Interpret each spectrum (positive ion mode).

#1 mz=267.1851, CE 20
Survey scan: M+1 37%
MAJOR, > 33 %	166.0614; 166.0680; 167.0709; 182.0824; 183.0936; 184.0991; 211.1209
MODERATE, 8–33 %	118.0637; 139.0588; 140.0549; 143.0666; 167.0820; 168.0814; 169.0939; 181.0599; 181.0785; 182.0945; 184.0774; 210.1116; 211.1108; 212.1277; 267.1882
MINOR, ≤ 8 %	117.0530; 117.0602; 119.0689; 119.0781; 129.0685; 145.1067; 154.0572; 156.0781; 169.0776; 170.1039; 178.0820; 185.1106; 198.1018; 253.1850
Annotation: Likely formula C18H22N2 ([M+H]+, ion C18H23N2+). A better scan would help confirm this. (p = 0.79). Observed at 0.9 min.
Annotated peaks: 118.0637 C8H8N+; 129.0685 C10H9+; 168.0814 C12H10N+ (loss of C6H13N); 182.0945 C13H12N+ (loss of C5H11N); 183.0936 C12H11N2+ (loss of C6H12); 211.1209 C14H15N2+ (loss of C4H8); 267.1882 precursor

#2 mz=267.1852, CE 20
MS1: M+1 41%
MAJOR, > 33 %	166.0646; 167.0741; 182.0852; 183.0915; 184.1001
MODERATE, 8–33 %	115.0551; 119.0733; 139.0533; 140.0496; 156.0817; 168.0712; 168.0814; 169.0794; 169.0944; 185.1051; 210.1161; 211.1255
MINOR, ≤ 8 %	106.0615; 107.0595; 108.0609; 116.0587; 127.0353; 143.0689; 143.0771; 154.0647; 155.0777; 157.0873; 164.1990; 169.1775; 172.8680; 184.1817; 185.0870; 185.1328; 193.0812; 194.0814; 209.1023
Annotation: Likely formula C18H22N2 ([M+H]+, ion C18H23N2+). A better scan would help confirm this. (p = 0.79). Observed at 0.8 min.
Annotated peaks: 107.0595 C6H7N2+; 115.0551 C9H7+; 139.0533 C11H7+; 140.0496 C10H6N+; 154.0647 C11H8N+; 156.0817 C11H10N+; 166.0646 C12H8N+; 168.0814 C12H10N+ (loss of C6H13N); 183.0915 C12H11N2+ (loss of C6H12); 185.1328 C14H17+ (loss of C4H6N2)

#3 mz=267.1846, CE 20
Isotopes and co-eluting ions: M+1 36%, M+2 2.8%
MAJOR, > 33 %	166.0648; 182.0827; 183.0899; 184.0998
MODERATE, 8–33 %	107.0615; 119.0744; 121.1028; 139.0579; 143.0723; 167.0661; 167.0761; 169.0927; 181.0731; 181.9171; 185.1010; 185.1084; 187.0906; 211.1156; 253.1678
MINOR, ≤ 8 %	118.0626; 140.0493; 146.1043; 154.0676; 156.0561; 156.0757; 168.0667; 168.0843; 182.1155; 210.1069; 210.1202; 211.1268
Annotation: Tentative composition C18H23N2+. A better scan would help confirm this. (p = 0.86). Observed at 0.9 min.
Annotated peaks: 107.0615 C6H7N2+; 140.0493 C10H6N+; 166.0648 C12H8N+; 183.0899 C12H11N2+ (loss of C6H12); 185.1084 C12H13N2+ (loss of C6H10); 253.1678 C17H21N2+ (loss of CH2)

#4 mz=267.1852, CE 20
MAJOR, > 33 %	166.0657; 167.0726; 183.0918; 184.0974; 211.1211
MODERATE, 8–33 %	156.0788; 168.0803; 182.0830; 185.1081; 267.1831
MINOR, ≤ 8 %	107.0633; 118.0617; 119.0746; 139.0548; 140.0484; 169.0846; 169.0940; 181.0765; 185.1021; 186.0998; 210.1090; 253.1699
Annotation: Likely formula C18H22N2 ([M+H]+, ion C18H23N2+). (p = 0.73). Observed at 0.8 min.
Annotated peaks: 139.0548 C11H7+; 140.0484 C10H6N+; 166.0657 C12H8N+; 168.0803 C12H10N+ (loss of C6H13N); 181.0765 C12H9N2+ (loss of C6H14); 183.0918 C12H11N2+ (loss of C6H12); 185.1081 C12H13N2+ (loss of C6H10); 211.1211 C14H15N2+ (loss of C4H8); 267.1831 precursor

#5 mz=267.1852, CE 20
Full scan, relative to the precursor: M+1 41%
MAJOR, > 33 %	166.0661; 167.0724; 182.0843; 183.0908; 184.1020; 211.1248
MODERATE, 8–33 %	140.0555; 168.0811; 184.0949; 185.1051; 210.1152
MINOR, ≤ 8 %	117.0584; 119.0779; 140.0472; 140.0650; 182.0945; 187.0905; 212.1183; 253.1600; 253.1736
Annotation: Likely formula C18H22N2 ([M+H]+, ion C18H23N2+). (p = 0.88). Observed at 0.8 min.
Annotated peaks: 166.0661 C12H8N+; 168.0811 C12H10N+ (loss of C6H13N); 182.0945 C13H12N+ (loss of C5H11N); 183.0908 C12H11N2+ (loss of C6H12); 211.1248 C14H15N2+ (loss of C4H8)

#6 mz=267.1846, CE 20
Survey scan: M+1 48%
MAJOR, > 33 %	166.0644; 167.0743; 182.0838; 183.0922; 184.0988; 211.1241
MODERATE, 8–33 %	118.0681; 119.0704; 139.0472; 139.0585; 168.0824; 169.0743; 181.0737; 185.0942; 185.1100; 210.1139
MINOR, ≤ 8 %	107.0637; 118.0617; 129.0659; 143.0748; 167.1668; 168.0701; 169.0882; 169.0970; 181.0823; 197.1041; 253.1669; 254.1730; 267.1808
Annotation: Mass differences fit C4H8 to 211.1241. Observed at 0.8 min.

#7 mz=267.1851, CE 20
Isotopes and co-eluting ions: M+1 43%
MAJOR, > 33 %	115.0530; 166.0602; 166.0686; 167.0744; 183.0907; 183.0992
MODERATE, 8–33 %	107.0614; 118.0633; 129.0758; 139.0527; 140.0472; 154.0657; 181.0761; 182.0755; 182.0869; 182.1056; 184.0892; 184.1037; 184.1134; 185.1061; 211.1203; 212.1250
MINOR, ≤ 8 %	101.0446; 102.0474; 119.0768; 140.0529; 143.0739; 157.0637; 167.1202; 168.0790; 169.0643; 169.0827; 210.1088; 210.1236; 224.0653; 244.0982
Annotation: Likely formula C18H22N2 ([M+H]+, ion C18H23N2+). Much of the strong signal is not assigned to this ion. Observed at 0.9 min.

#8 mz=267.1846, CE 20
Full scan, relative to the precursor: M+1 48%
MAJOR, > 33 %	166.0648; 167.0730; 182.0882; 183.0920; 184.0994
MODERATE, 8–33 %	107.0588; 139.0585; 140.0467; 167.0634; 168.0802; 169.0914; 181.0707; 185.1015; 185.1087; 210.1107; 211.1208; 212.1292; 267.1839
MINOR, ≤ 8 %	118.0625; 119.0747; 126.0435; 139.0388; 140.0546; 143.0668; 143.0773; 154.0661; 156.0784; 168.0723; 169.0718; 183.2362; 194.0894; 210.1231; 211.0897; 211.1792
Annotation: Mass differences fit C4H8 to 211.1208. Observed at 0.8 min.

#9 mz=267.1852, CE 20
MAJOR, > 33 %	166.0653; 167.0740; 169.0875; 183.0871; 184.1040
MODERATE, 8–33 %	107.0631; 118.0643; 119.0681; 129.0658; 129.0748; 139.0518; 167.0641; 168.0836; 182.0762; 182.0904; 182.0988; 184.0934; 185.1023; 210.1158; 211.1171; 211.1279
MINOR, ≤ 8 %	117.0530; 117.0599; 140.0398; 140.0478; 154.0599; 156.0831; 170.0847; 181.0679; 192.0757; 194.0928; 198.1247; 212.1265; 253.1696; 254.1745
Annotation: Ion formula C18H23N2+; adduct and structure open. A better scan would help confirm this. Much of the strong signal is not assigned to this ion. Observed at 0.8 min.

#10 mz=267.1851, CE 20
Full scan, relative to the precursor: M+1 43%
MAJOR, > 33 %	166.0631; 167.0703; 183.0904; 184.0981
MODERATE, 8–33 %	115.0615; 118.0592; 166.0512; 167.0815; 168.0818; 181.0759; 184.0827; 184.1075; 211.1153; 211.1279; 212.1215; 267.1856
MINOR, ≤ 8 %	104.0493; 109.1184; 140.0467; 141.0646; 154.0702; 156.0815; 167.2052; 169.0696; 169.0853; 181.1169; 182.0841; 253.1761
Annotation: Likely formula C18H22N2 ([M+H]+, ion C18H23N2+). Much of the strong signal is not assigned to this ion. Observed at 0.9 min.

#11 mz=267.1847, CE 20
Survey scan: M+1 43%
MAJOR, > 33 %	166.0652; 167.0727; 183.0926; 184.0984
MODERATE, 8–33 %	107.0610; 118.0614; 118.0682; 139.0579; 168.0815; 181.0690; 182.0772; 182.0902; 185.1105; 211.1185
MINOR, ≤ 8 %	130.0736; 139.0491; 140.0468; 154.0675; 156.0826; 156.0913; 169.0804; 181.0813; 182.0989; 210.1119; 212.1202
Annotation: Likely formula C18H22N2 ([M+H]+, ion C18H23N2+). A better scan would help confirm this. (p = 0.76). Observed at 0.8 min.
Annotated peaks: 107.0610 C6H7N2+; 156.0826 C11H10N+; 166.0652 C12H8N+; 168.0815 C12H10N+ (loss of C6H13N); 183.0926 C12H11N2+ (loss of C6H12)

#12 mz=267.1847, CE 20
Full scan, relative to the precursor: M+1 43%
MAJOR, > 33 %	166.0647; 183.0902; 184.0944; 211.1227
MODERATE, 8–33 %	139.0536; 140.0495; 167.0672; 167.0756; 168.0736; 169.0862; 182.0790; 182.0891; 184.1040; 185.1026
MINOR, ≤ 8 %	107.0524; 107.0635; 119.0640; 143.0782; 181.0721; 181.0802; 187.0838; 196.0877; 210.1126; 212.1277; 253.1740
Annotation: Likely formula C18H22N2 ([M+H]+, ion C18H23N2+). A better scan would help confirm this. (p = 0.79). Observed at 0.8 min.
Annotated peaks: 139.0536 C11H7+; 140.0495 C10H6N+; 166.0647 C12H8N+; 183.0902 C12H11N2+ (loss of C6H12); 211.1227 C14H15N2+ (loss of C4H8)

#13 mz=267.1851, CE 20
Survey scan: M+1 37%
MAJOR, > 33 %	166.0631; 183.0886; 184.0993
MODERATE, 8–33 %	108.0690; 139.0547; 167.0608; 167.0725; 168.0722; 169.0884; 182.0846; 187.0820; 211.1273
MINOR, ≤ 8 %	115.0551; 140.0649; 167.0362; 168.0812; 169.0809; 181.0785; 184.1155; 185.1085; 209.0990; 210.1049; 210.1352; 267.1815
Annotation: Likely formula C18H22N2 ([M+H]+, ion C18H23N2+). Much of the strong signal is not assigned to this ion. Observed at 0.9 min.

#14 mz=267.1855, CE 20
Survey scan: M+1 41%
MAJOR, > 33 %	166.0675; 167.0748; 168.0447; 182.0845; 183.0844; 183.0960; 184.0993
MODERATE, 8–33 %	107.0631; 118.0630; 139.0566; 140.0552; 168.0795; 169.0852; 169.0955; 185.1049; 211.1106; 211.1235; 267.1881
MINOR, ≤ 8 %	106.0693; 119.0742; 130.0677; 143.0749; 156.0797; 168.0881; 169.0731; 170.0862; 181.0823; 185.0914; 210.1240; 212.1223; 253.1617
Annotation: Tentative composition C18H23N2+. A better scan would help confirm this. Much of the strong signal is not assigned to this ion. Observed at 0.8 min.

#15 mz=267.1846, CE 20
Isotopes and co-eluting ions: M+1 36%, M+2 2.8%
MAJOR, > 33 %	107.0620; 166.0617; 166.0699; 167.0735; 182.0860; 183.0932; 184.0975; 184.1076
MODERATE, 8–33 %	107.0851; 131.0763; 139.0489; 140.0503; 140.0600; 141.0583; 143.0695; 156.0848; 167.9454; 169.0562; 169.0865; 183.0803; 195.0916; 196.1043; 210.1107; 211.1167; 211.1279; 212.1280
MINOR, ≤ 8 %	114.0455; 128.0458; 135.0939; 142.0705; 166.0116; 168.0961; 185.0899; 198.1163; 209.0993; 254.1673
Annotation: Tentative composition C18H23N2+. A better scan would help confirm this. Much of the strong signal is not assigned to this ion. Observed at 0.9 min.

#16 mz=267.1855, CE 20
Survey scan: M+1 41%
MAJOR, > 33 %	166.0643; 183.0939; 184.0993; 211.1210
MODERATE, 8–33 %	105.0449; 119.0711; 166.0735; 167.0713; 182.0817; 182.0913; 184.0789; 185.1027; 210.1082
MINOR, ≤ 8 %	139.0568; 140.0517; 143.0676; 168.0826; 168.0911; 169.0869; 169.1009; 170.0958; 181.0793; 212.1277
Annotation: Likely formula C18H22N2 ([M+H]+, ion C18H23N2+). A better scan would help confirm this. (p = 0.79). Observed at 0.8 min.
Annotated peaks: 105.0449 C6H5N2+; 166.0643 C12H8N+; 211.1210 C14H15N2+ (loss of C4H8)

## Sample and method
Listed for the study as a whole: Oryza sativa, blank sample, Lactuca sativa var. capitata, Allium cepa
Instrument: Waters Xevo G2 Q-Tof
Sample: growth med: soil (promix and vermiculite); organism: Cucurbita maxima; cultivar: Ebisu; tissue: leaf, stem
Dataset: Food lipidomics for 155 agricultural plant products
